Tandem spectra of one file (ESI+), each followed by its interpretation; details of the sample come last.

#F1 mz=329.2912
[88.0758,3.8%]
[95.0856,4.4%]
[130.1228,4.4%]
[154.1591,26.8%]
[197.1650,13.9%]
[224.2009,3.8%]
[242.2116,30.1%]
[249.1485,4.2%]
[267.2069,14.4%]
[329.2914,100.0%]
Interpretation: Ranked ion formulas (unconfirmed): C17H37N4O2+ (80% of fragment height). Small ions: 154.1591 C10H20N+, 130.1228 C7H16NO+, 95.0856 C7H11+, 88.0758 C4H10NO+. RT = 329 s

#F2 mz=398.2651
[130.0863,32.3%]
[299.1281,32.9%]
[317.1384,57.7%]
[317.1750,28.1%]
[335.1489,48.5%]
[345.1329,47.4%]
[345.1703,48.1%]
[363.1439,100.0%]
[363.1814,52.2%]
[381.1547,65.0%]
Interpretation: Small ions: 130.0863 C6H12NO2+. RT = 342 s

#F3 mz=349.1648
[107.0855,43.4%] "C8H11+"
[119.0855,41.5%] "C9H11+"
[257.1540,42.9%] "C17H21O2+"
[285.1489,93.0%] "C18H21O3+"
[303.1594,49.3%] "C18H23O4+"
[313.1439,47.3%] "C19H21O4+"
[313.1801,58.4%]
[331.1542,95.6%] "C19H23O5+"
[331.1912,83.1%]
[349.1639,100.0%] "precursor"
Interpretation: Ion C19H25O6+, likely [M+H]+ of C19H24O6; structure open. (p = 0.87). RT = 403 s

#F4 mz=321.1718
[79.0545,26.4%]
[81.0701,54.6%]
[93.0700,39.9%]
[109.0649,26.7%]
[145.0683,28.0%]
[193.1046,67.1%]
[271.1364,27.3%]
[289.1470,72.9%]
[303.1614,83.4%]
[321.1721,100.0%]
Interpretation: Mass differences fit H2O to 303.1614, CH4O to 289.1470. Small ions: 109.0649 C7H9O+, 93.0700 C7H9+, 81.0701 C6H9+, 79.0545 C6H7+. RT = 360 s

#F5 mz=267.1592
[119.0856,24.2%] "C9H11+"
[121.1012,27.7%] "C9H13+"
[165.0912,35.0%] "C10H13O2+"
[175.1483,24.8%] "C13H19+"
[203.1432,57.7%] "C14H19O+"
[221.1176,26.2%] "C13H17O3+"
[221.1534,36.3%] "C14H21O2+"
[231.1381,34.5%] "C15H19O2+"
[249.1124,100.0%]
[249.1489,39.5%] "C15H21O3+"
Interpretation: Composition C15H23O4+; not identified further. (p = 1.00). RT = 348 s

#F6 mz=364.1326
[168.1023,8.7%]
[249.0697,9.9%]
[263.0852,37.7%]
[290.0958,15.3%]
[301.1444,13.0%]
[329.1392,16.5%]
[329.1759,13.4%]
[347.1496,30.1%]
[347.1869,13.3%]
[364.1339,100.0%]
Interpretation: Reads as metal adduct ion. (p = 0.56). RT = 381 s

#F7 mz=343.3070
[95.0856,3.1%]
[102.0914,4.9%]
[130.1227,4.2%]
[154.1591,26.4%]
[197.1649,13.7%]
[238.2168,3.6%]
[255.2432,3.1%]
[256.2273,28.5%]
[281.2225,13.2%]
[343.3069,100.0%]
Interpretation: Ranked ion formulas (unconfirmed): C18H39N4O2+ (89% of fragment height). Small ions: 154.1591 C10H20N+, 130.1227 C7H16NO+, 102.0914 C5H12NO+, 95.0856 C7H11+. RT = 370 s

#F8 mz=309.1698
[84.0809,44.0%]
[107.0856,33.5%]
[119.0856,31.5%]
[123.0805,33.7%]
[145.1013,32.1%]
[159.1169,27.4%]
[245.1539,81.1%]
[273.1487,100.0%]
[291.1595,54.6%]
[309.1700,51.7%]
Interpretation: Mass differences fit H2O to 291.1595, 2 H2O to 273.1487, CH2O2 + H2O to 245.1539. Small ions: 159.1169 C12H15+, 145.1013 C11H13+, 123.0805 C8H11O+, 119.0856 C9H11+, 107.0856 C8H11+, 84.0809 C5H10N+. RT = 398 s

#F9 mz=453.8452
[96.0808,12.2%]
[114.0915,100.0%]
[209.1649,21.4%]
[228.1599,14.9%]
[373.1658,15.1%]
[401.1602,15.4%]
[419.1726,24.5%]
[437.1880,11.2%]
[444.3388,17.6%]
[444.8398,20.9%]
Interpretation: Small ions: 114.0915 C6H12NO+, 96.0808 C6H10N+. RT = 336 s

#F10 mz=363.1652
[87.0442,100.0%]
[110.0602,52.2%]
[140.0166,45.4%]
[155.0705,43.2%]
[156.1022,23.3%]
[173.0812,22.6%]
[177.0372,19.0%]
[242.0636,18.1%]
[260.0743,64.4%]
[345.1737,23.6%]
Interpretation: Tentative composition C16H27O9+. A better scan would help confirm this. Some main peaks are unassigned, so the spectrum may be mixed. RT = 377 s

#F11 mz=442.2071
[89.0598,70.4%] "C4H9O2+"
[133.0860,34.7%] "C6H13O3+"
[315.1591,36.8%] "C19H23O4+"
[343.1540,54.1%] "C20H23O5+"
[361.1647,65.7%] "C20H25O6+"
[379.1768,42.4%]
[389.1592,71.7%] "C21H25O7+"
[389.1983,33.0%]
[407.1702,100.0%] "C21H27O8+"
[425.1832,42.3%]
Interpretation: Ion C21H32NO9+, likely [M+NH4]+ of C21H28O9; structure open. A better scan would help confirm this. (p = 0.92). RT = 371 s

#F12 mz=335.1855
[107.0855,48.5%] "C8H11+"
[119.0856,42.9%] "C9H11+"
[145.1013,46.6%] "C11H13+"
[271.1345,48.7%]
[271.1703,54.2%] "C18H23O2+"
[289.1448,44.0%]
[299.1655,61.1%]
[317.1384,56.4%]
[317.1761,89.1%]
[335.1870,100.0%] "precursor"
Interpretation: Composition C19H27O5+; not identified further. (p = 1.00). RT = 397 s

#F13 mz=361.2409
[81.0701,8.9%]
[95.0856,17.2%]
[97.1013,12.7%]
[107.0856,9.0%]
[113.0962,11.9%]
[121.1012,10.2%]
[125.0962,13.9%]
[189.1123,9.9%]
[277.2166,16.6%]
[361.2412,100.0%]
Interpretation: Ranked ion formulas (unconfirmed): C19H37O4S+ (100% of fragment height). If right, neutral C19H36O4S, [M+H]+. Assuming C19H37O4S+: fragments: 277.2166 C18H29O2+, 189.1123 C9H17O4+, 125.0962 C8H13O+, 121.1012 C9H13+, 113.0962 C7H13O+, 107.0856 C8H11+, 97.1013 C7H13+, 95.0856 C7H11+, 81.0701 C6H9+. RT = 360 s

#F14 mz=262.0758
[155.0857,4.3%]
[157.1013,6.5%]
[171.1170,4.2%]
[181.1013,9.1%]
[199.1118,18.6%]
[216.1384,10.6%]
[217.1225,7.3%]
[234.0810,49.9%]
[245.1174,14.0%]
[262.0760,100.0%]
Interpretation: Reads as calcium adduct ion (CaC9H19N2O2Cl+). (p = 0.58). RT = 374 s

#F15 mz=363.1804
[110.0601,74.4%]
[140.0166,72.7%]
[242.0636,26.0%]
[257.1541,26.7%] "C17H21O2+"
[260.0744,100.0%]
[299.1657,36.4%]
[317.1766,29.1%]
[327.1606,38.3%]
[345.1716,57.8%]
[363.1820,70.2%] "precursor"
Interpretation: Composition C20H27O6+; not identified further. (p = 1.00). RT = 372 s

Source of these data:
Source given for the study: environmental samples
MS platform: Q Exactive
Study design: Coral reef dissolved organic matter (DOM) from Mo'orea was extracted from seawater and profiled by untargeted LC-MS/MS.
Material: seawater DOM (PPL extract)
Method: Q Exactive LC-MS/MS, PPL extract
Setting: coral reef, Mo'orea
Data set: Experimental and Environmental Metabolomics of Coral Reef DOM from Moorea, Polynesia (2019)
